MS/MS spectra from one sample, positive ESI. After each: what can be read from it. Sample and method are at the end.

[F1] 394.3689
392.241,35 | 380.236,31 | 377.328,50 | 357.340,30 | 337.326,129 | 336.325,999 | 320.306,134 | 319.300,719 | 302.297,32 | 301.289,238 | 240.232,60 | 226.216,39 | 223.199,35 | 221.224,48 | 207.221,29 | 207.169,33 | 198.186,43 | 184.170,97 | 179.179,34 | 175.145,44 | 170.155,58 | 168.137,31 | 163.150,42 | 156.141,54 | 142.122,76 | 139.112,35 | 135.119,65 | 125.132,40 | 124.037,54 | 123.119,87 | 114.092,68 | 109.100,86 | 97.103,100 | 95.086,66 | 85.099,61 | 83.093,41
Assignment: Best ion formula, uncertain: C25H48NO2+. RT = 677 s

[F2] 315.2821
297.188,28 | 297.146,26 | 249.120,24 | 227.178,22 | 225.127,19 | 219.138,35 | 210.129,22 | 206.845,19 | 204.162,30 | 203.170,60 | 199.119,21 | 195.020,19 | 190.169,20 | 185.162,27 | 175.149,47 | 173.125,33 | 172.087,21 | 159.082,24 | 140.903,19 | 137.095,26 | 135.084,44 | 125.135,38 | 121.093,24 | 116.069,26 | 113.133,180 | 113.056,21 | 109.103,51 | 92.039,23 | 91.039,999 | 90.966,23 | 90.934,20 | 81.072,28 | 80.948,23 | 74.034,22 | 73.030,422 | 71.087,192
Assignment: Low-mass fragments fit 113.133 C8H17+, 109.103 C8H13+, 71.087 C5H11+. RT = 777 s

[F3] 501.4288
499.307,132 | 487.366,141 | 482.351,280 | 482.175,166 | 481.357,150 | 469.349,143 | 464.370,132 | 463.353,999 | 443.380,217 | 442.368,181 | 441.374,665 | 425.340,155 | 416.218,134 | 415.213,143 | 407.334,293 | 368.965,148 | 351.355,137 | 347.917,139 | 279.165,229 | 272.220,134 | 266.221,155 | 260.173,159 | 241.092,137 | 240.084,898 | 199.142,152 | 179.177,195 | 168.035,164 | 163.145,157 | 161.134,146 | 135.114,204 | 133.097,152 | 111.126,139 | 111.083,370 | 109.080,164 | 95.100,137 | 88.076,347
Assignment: Low-mass fragments fit 88.076 C4H10NO+. RT = 711 s

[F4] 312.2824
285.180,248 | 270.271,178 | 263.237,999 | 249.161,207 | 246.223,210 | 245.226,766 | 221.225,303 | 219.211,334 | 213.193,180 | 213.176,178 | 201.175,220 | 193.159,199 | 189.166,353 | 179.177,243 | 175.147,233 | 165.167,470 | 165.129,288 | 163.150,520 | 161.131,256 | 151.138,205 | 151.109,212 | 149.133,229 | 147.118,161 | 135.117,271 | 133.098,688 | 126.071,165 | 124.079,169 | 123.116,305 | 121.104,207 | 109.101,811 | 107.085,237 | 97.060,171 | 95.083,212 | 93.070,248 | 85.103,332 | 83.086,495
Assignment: Losses from the precursor: C2H2O to 270.271. Low-mass fragments fit 83.086 C6H11+. RT = 745 s

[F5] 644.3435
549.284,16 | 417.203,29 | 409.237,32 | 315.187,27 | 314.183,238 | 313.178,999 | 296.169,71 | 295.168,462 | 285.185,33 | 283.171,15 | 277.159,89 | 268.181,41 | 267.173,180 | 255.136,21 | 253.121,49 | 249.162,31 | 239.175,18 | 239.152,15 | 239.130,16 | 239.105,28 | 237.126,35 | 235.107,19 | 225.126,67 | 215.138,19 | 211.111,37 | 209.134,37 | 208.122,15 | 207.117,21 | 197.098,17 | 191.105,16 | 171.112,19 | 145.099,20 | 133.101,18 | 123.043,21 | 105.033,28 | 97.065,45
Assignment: C35H50NO10+; most likely C35H46O10 as [M+NH4]+. No structure assigned. This scan alone may not settle the call. RT = 722 s

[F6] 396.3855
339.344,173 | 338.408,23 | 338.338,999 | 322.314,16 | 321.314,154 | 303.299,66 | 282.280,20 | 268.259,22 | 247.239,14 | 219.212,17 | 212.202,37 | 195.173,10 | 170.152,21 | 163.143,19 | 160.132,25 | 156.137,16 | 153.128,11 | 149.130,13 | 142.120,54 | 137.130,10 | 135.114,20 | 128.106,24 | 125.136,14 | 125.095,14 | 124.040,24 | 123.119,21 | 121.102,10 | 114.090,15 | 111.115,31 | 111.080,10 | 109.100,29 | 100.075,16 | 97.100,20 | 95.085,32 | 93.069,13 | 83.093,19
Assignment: Tentative formulas, best first: C25H50NO2+ (score 0.51, explains 65%). Top candidate: [M+H]+ of C25H49NO2. If C25H50NO2+: assigned ions: 338.338 C22H44NO+, 321.314 C22H41O+. RT = 764 s

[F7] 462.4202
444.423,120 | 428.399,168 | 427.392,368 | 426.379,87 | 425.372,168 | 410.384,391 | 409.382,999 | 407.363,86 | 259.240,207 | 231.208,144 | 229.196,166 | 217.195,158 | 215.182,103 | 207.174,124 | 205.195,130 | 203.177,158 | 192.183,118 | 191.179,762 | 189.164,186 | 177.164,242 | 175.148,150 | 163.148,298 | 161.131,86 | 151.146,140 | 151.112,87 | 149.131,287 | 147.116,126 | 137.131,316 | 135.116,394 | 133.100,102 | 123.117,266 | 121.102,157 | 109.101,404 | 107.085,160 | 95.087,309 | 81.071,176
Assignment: Low-mass fragments fit 123.117 C9H15+, 95.087 C7H11+, 81.071 C6H9+. RT = 731 s

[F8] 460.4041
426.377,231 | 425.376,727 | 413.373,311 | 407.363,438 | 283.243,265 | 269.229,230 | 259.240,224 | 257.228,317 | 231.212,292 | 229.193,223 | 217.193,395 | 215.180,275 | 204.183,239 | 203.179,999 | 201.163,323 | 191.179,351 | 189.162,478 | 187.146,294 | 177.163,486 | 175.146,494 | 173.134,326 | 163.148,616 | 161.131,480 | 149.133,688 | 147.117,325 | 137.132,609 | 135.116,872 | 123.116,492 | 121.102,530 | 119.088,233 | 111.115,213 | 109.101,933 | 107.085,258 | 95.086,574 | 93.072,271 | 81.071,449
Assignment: Tentative formulas, best first: C26H54NO5+ (score 0.15, explains 90%). Low-mass fragments fit 149.133 C11H17+, 121.102 C9H13+, 95.086 C7H11+. RT = 712 s

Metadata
Source given for the study: eudicotyledons
Mass spectrometer: Maxis II q-TOF
Preparation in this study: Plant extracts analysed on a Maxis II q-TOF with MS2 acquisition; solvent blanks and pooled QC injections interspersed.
Material: stem
Project: Various plant parts
